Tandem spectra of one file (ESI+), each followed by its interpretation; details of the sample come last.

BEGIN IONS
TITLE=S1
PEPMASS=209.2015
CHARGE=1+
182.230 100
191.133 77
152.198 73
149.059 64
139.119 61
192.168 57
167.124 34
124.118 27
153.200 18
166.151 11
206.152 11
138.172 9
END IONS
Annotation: The ion is C13H25N2+. This scan alone may not settle the call. Eluted at 29.6 min.

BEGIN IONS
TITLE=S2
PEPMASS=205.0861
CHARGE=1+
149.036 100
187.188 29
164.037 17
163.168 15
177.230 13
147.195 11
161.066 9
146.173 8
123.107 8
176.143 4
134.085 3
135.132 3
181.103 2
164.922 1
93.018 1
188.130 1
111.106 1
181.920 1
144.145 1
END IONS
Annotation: The ion is C12H13O3+. This scan alone may not settle the call. Much of the strong signal is not assigned to this ion. Eluted at 29.6 min.

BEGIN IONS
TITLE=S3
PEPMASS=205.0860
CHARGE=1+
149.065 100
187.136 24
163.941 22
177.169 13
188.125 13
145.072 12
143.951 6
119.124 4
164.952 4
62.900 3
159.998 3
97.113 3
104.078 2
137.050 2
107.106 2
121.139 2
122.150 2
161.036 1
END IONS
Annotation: Best ion formula, uncertain: C12H13O3+. This scan alone may not settle the call. Much of the strong signal is not assigned to this ion. Eluted at 30.9 min.

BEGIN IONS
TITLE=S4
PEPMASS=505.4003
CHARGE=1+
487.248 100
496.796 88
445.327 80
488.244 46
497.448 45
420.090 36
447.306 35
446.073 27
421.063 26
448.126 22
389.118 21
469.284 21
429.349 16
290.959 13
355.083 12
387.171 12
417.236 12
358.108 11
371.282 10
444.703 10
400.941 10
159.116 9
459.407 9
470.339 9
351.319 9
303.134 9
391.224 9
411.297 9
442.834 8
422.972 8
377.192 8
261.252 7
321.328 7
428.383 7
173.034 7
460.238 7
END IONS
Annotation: Best ion formula, uncertain: C30H53N2O4+. This scan alone may not settle the call. Eluted at 30.0 min.

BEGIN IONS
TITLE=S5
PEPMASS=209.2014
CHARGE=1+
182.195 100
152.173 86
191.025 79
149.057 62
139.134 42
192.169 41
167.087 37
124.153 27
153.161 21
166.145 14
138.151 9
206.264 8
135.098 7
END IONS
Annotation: Best ion formula, uncertain: C13H25N2+. This scan alone may not settle the call. Eluted at 31.3 min.

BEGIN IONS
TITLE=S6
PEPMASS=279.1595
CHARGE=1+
149.024 100 C8H5O3+
279.156 6
185.169 2
201.117 2
177.051 2
275.329 1
249.161 1
END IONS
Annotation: Best ion formula, uncertain: C16H23O4+. Eluted at 30.3 min.
Candidates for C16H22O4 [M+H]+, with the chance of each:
0.09 Dibutyl phthalate, CCCCOC(=O)c1ccccc1C(=O)OCCCC
0.06 Octyl hydrogen phthalate, CCCCCCCCOC(=O)c1ccccc1C(=O)O
0.06 Diisobutyl phthalate, CC(C)COC(=O)c1ccccc1C(=O)OCC(C)C
0.04 1-O-ethyl 2-O-(2-ethylbutyl) benzene-1,2-dicarboxylate, CCOC(=O)c1ccccc1C(=O)OCC(CC)CC (in silico)
0.75 other

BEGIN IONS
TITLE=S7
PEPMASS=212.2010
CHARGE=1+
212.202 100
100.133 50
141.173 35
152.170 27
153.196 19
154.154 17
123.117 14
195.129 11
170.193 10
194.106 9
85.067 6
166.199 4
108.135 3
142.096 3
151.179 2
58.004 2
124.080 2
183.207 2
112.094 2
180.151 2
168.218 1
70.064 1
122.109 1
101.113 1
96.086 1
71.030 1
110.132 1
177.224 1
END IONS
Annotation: Best ion formula, uncertain: C13H26NO+. Eluted at 30.2 min.

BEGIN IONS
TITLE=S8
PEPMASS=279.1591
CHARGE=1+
149.024 100 C8H5O3+
246.972 2
248.111 2
92.863 2
END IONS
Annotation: Ion C16H23O4+, likely [M+H]+ of C16H22O4; structure open. Eluted at 30.7 min.
Candidates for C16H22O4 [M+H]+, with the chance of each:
0.32 Octyl hydrogen phthalate, CCCCCCCCOC(=O)c1ccccc1C(=O)O
0.07 Dibutyl phthalate, CCCCOC(=O)c1ccccc1C(=O)OCCCC
0.06 Diisobutyl phthalate, CC(C)COC(=O)c1ccccc1C(=O)OCC(C)C
0.55 other

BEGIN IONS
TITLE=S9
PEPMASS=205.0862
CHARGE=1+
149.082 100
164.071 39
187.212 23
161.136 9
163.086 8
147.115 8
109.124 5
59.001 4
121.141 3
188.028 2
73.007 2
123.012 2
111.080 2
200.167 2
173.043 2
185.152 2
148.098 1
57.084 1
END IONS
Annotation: The ion is C12H13O3+. This scan alone may not settle the call. Much of the strong signal is not assigned to this ion. Eluted at 30.2 min.

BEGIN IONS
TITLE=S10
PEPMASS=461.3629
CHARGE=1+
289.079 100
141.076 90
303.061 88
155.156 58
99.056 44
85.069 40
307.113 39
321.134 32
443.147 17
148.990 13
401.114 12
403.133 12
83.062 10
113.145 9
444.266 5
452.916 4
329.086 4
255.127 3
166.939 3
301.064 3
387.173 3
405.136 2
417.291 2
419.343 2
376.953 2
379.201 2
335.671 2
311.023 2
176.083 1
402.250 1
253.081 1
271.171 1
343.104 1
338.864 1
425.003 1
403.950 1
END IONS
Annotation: Best ion formula, uncertain: C29H49O4+. This ion alone may not settle the call. Much of the strong signal is not assigned to this ion. Eluted at 30.1 min.

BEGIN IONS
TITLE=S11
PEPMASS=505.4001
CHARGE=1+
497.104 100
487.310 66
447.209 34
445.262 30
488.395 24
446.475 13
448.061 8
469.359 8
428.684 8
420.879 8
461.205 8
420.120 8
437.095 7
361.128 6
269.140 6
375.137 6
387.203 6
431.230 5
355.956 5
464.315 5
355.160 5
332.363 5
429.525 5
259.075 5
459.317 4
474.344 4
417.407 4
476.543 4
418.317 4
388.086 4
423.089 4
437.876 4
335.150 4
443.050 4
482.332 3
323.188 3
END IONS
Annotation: Best ion formula, uncertain: C30H53N2O4+. This scan alone may not settle the call. Much of the strong signal is not assigned to this ion. Eluted at 29.6 min.

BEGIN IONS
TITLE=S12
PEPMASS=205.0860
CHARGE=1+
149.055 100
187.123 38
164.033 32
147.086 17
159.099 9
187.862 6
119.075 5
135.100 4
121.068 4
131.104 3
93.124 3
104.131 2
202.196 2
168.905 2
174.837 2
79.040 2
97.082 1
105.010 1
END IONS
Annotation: Best ion formula, uncertain: C12H13O3+. This scan alone may not settle the call. Much of the strong signal is not assigned to this ion. Eluted at 30.6 min.

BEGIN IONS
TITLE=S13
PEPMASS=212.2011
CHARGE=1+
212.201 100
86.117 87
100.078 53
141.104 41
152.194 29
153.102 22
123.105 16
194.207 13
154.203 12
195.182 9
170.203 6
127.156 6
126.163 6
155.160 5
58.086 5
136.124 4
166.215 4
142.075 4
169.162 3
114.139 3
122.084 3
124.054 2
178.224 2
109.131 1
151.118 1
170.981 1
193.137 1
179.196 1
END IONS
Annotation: Best ion formula, uncertain: C13H26NO+. Much of the strong signal is not assigned to this ion. Eluted at 30.9 min.

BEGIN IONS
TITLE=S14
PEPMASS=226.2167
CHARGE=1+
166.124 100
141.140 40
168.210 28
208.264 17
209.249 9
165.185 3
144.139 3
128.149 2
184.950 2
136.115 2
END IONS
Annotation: Best ion formula, uncertain: C14H28NO+. This scan alone may not settle the call. Eluted at 30.1 min.

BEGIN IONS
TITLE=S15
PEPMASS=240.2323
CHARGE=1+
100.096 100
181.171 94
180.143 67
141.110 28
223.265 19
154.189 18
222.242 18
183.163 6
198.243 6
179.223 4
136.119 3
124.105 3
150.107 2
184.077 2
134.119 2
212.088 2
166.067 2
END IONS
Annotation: Best ion formula, uncertain: C15H30NO+. This scan alone may not settle the call. Eluted at 30.8 min.

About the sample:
Species: Homo sapiens
Mass spectrometer: LTQ Velos ETD
Method: lipidomics LC-MS/MS positive mode
Clinical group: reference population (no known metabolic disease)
Material: cerebrospinal fluid
Data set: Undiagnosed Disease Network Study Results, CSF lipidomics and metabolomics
